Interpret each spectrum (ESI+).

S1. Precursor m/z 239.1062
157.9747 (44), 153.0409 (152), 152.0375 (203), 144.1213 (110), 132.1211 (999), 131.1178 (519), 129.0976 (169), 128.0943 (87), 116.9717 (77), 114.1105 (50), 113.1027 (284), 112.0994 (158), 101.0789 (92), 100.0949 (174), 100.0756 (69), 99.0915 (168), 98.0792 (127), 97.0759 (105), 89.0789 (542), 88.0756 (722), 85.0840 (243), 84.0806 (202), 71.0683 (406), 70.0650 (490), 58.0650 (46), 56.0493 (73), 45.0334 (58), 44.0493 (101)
The ion is C8H19N2O4S+. Some main peaks are unassigned, so the spectrum may be mixed. Retention time: 10.9 min. Energy setting: 35.

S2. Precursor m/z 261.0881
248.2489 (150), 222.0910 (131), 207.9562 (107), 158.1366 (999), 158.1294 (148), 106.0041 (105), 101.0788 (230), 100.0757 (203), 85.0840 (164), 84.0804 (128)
The ion is C8H18N2NaO4S+. Another ion of the same compound would help confirm this. Some main peaks are unassigned, so the spectrum may be mixed. Retention time: 10.9 min. Energy setting: 35.

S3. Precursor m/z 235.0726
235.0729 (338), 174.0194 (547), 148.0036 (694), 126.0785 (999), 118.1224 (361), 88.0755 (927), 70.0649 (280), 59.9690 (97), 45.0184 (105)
Likely 2-[2-(2-hydroxyethylamino)ethylamino]ethanesulfonic acid, O=S(=O)(O)CCNCCNCCO (C6H16N2O4S, [M+Na]+). Class: Organic sulfonic acids and derivatives. Another ion of the same compound would help confirm this. Retention time: 10.9 min. Energy setting: 35.
Assigned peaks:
235.0729: C6H16N2NaO4S+ precursor
174.0194: C4H9NNaO3S+ (C2H7NO lost)
148.0036: C2H7NNaO3S+ (C4H9NO lost)
118.1224: C6H16NO+
88.0755: C4H10NO+ (piece *CCNCCO)
70.0649: C4H8N+

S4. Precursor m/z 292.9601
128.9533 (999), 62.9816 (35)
Reads as inorganic or metal-containing ion. Retention time: 10.8 min. Energy setting: 35.

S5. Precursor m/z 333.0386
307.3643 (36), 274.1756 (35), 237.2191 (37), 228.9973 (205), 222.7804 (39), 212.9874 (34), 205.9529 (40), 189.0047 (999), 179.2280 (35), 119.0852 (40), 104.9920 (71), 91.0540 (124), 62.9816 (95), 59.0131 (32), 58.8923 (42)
Tentative formulas, best first: C11H13N2O8S+ 0.70. If right, neutral C11H12N2O8S, [M+H]+. Under C11H13N2O8S+: peaks explained: 228.9973 C8H5O8+, 119.0852 C9H11+, 91.0540 C7H7+. Retention time: 10.9 min. Energy setting: 35.

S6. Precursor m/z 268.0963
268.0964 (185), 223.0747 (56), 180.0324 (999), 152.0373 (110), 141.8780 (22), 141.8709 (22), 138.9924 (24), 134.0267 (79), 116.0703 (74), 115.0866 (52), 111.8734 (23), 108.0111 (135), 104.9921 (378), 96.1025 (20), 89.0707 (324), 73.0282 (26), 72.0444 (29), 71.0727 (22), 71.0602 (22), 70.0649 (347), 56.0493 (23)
Fragments with one fitting formula: 116.0703 C5H10NO2+, 115.0866 C5H11N2O+, 89.0707 C3H9N2O+, 70.0649 C4H8N+. Retention time: 10.9 min. Energy setting: 35.

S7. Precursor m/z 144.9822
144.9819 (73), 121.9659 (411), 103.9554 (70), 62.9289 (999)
Reads as inorganic or metal-containing ion. Retention time: 10.9 min. Energy setting: 35.

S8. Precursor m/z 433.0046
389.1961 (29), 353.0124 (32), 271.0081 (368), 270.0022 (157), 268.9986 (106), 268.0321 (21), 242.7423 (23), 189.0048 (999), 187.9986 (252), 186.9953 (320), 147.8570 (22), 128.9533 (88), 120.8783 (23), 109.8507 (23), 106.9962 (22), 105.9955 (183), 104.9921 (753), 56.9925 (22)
Likely salt cluster ion: C10H15O10Na6+. A better scan would help confirm this. Retention time: 10.8 min. Energy setting: 35.

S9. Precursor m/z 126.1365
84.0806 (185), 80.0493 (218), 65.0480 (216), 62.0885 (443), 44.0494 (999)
Unknown. Retention time: 10.9 min. Energy setting: 35.

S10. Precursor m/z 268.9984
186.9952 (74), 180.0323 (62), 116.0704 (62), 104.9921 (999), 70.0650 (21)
Likely salt cluster ion: C6H9O6Na4+. Retention time: 10.9 min. Energy setting: 35.

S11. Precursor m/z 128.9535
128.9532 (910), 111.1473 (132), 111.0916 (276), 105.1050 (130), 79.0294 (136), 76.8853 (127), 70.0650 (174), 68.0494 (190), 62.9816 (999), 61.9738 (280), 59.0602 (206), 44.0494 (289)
Unassigned. Retention time: 10.8 min. Energy setting: 35.

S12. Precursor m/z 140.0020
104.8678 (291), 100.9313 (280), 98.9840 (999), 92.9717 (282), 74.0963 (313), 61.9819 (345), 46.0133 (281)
Reads as inorganic or metal-containing ion. Retention time: 10.8 min. Energy setting: 35.

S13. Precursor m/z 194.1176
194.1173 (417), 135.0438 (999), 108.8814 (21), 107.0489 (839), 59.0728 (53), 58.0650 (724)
[M]+ of C11H16NO2; a weak lead is (4-carboxyphenyl)methyl-trimethylazanium, C[N+](C)(C)Cc1ccc(C(=O)O)cc1 or something close to it. Retention time: 10.9 min. Energy setting: 35.
Assigned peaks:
194.1173: C11H16NO2+ precursor
135.0438: C8H7O2+ (C3H9N lost)
107.0489: C7H7O+ (C4H9NO lost)
58.0650: C3H8N+
Possible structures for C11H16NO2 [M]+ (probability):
(4-carboxyphenyl)methyl-trimethylazanium, C[N+](C)(C)Cc1ccc(C(=O)O)cc1: 0.41
(3-carboxyphenyl)methyl-trimethylazanium, C[N+](C)(C)Cc1cccc(C(=O)O)c1: 0.06
none of these: 0.53

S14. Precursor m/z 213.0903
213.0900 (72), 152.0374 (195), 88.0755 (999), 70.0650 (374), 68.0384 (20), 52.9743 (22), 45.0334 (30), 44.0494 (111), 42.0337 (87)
Likely 2-[2-(2-hydroxyethylamino)ethylamino]ethanesulfonic acid, O=S(=O)(O)CCNCCNCCO (C6H16N2O4S, [M+H]+). Retention time: 10.8 min. Energy setting: 35.
Assigned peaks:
213.0900: C6H17N2O4S+ precursor
152.0374: C4H10NO3S+ (piece *CCNCCS(=O)(=O)O)
88.0755: C4H10NO+ (piece *CCNCCO)
70.0650: C4H8N+
44.0494: C2H6N+
42.0337: C2H4N+
Possible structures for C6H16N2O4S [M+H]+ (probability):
2-[2-(2-hydroxyethylamino)ethylamino]ethanesulfonic acid, O=S(=O)(O)CCNCCNCCO: 0.75
none of these: 0.25

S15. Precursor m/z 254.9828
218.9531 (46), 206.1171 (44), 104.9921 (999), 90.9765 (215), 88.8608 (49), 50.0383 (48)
Likely salt cluster ion: C5H7O6Na4+. A better scan would help confirm this. Retention time: 10.8 min. Energy setting: 35.

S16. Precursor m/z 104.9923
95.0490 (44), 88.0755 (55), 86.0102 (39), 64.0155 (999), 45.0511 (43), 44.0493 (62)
Unassigned. Retention time: 10.9 min. Energy setting: 35.

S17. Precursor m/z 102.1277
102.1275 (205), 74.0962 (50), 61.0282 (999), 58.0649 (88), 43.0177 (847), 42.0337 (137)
The ion is C6H16N+. Some main peaks are unassigned, so the spectrum may be mixed. Retention time: 10.8 min. Energy setting: 35.

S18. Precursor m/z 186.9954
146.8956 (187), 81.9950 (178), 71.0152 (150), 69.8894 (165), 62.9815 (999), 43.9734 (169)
Reads as inorganic or metal-containing ion. Retention time: 10.8 min. Energy setting: 35.

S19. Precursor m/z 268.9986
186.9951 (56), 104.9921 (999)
Likely salt cluster ion: C6H9O6Na4+. Retention time: 10.8 min. Energy setting: 35.

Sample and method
Organism: Homo sapiens
Instrument: Thermo Orbitrap Fusion Lumos Tribrid
Material: CAR-T cells
Treatment: untreated control
Health: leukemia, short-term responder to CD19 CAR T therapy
Method: HILIC positive mode
Sample metadata: outcome: Short term responders
Title: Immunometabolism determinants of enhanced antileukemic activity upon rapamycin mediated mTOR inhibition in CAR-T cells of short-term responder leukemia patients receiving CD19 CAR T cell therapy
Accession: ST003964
